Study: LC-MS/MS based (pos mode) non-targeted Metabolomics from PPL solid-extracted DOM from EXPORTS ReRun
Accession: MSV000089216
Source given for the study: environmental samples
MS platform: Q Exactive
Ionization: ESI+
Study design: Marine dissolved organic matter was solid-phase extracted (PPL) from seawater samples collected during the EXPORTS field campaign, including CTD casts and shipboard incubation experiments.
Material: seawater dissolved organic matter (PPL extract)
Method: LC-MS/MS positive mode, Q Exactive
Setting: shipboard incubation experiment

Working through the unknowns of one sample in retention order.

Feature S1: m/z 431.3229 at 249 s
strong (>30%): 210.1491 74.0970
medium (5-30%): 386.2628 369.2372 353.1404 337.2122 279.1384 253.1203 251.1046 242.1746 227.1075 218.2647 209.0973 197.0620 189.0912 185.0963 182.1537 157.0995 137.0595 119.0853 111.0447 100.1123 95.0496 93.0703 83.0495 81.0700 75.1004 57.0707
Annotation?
Tentative composition C21H43N4O5+. This ion alone may not settle the call.
Fragment ions: 57.0707 C4H9+; 74.0970 C4H12N+; 81.0700 C6H9+; 83.0495 C5H7O+; 93.0703 C7H9+; 95.0496 C6H7O+; 100.1123 C6H14N+; 111.0447 C6H7O2+; 119.0853 C9H11+; 137.0595 C8H9O2+; 182.1537 C11H20NO+; 185.0963 C13H13O+; 189.0912 C12H13O2+; 209.0973 C15H13O+; 210.1491 C12H20NO2+; 227.1075 C15H15O2+; 242.1746 C13H24NO3+ loss of C8H19N3O2

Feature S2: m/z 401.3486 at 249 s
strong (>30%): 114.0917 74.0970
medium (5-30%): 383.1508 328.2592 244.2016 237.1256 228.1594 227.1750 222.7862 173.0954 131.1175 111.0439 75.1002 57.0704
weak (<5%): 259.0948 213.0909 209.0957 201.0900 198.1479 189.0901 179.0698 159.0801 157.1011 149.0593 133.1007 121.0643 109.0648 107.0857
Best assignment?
Fragments with one fitting formula: 114.0917 C6H12NO+, 111.0439 C6H7O2+, 74.0970 C4H12N+, 57.0704 C4H9+. Candidate ion formulas, none certain: C21H45N4O3+ (score 0.11, explains 65%). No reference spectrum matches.

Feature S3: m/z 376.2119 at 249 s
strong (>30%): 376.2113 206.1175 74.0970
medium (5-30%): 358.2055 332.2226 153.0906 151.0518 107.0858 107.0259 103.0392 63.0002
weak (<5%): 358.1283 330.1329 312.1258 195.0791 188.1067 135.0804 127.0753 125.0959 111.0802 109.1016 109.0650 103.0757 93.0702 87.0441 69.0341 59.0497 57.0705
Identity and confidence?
Composition C21H30NO5+; not identified further. This scan alone may not settle the call.
Fragment ions: 57.0705 C4H9+; 59.0497 C3H7O+; 69.0341 C4H5O+; 74.0970 C4H12N+; 87.0441 C4H7O2+; 93.0702 C7H9+; 103.0392 C4H7O3+; 103.0757 C5H11O2+; 107.0858 C8H11+; 109.0650 C7H9O+; 109.1016 C8H13+; 111.0802 C7H11O+; 125.0959 C8H13O+; 127.0753 C7H11O2+; 135.0804 C9H11O+; 153.0906 C9H13O2+; 188.1067 C12H14NO+ loss of C9H16O4; 206.1175 C12H16NO2+ loss of C9H14O3; 332.2226 C20H30NO3+ loss of CO2; 376.2113 C21H30NO5+ (precursor)
